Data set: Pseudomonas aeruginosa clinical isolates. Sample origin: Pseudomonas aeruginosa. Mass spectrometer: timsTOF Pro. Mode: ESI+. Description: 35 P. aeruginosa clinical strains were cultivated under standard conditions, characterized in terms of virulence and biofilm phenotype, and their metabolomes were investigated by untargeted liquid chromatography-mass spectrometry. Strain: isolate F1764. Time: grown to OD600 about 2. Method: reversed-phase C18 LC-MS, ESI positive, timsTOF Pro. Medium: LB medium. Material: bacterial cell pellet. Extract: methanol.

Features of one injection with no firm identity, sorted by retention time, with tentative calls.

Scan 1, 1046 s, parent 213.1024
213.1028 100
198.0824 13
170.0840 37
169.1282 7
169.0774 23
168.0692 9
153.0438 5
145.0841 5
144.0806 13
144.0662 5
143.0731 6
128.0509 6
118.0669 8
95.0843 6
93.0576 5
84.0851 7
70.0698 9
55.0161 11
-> Likely formula C13H12N2O ([M+H]+, ion C13H13N2O+).

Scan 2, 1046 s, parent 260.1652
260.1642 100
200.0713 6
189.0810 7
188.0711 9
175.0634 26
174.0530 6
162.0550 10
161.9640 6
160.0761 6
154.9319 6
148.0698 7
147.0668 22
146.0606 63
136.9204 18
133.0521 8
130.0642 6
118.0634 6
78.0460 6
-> Tentatively 2-heptyl-3-hydroxy-4(1H)-Quinolone, CCCCCCCc1nc2ccccc2c(O)c1O (C16H21NO2, [M+H]+). Likely class: Quinolines and derivatives. A better scan would help confirm this.
Possible structures for C16H21NO2 [M+H]+ (probability): 2-heptyl-3-hydroxy-4(1H)-Quinolone, CCCCCCCc1nc2ccccc2c(O)c1O, p=0.68; none of these, p=0.32

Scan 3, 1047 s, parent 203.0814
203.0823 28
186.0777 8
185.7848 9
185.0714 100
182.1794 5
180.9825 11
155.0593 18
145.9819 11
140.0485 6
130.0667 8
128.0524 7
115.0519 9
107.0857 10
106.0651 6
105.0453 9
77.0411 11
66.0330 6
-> Precursor loses H2O to 185.0714. Likely Vasicinone, O=c1c2ccccc2nc2n1CCC2O (C11H10N2O2, [M+H]+). A better scan would help confirm this.
Possible structures for C11H10N2O2 [M+H]+ (probability): Vasicinone, O=c1c2ccccc2nc2n1CCC2O, p=0.81; none of these, p=0.19

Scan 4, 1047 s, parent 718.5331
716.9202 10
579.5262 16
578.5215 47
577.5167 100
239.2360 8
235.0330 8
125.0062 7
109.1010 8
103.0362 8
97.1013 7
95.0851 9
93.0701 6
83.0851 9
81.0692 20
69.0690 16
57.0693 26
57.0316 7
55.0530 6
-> Precursor loses C2H8NO4P to 577.5167. Ion formula C39H77NO8P+; adduct and structure open. Likely class: Glycerophospholipids. A better scan would help confirm this.

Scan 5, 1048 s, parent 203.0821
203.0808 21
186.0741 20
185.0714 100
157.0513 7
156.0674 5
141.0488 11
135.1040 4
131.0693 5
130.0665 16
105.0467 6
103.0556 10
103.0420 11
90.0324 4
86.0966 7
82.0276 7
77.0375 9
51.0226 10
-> Precursor loses H2O to 185.0714. Likely Vasicinone, O=c1c2ccccc2nc2n1CCC2O (C11H10N2O2, [M+H]+). A better scan would help confirm this.
Possible structures for C11H10N2O2 [M+H]+ (probability): Vasicinone, O=c1c2ccccc2nc2n1CCC2O, p=0.81; none of these, p=0.19

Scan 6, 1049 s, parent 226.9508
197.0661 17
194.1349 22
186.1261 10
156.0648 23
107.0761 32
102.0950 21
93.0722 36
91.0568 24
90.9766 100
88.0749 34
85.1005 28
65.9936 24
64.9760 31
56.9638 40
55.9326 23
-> No formula scored well. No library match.

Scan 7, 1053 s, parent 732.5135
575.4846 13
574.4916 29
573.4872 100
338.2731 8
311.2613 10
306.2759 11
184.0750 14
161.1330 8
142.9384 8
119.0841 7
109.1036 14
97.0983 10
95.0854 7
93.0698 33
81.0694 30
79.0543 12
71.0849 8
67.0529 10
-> Ion formula probably C39H75NO9P+.

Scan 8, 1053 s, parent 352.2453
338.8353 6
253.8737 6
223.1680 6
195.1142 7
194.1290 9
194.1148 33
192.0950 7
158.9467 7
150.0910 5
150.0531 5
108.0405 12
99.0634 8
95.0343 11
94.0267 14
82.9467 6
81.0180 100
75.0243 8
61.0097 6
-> Likely formula C18H35NO4 ([M+Na]+, ion C18H35NNaO4+).
Possible structures for C18H35NO4 [M+Na]+ (probability): CCCCCCCCC1OOC(CCCCCCCC(N)=O)O1 (in silico), p=0.19; none of these, p=0.81
